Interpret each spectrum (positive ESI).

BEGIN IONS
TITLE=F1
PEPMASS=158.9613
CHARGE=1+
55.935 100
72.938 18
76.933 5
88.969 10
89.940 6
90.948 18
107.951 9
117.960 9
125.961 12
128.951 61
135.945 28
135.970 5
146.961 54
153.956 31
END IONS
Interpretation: Likely inorganic or metal-containing ion. Confidence 0.80. Retention 334 s.

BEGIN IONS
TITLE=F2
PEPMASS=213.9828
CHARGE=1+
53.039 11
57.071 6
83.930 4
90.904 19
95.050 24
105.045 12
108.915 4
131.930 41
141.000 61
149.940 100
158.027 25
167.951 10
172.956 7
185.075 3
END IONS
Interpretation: No confident match or formula. Retention 335 s.

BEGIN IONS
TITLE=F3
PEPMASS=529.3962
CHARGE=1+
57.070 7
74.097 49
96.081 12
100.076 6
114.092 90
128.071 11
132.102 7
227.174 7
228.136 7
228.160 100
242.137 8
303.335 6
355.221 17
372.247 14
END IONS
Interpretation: Fragments with one fitting formula: 128.071 C6H10NO2+, 114.092 C6H12NO+, 100.076 C5H10NO+, 96.081 C6H10N+, 74.097 C4H12N+, 57.070 C4H9+. Formula candidates: C27H53N4O6+, score 0.12. Retention 336 s.

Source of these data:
Source given for the study: environmental samples
Mass spectrometer: Q Exactive
Material: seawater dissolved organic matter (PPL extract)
Method: LC-MS/MS positive mode, Q Exactive
Setting: shipboard incubation experiment
Project: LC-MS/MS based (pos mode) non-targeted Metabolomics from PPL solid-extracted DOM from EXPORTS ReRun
Tags: dom, EXPORTS, Marine Metabolomics
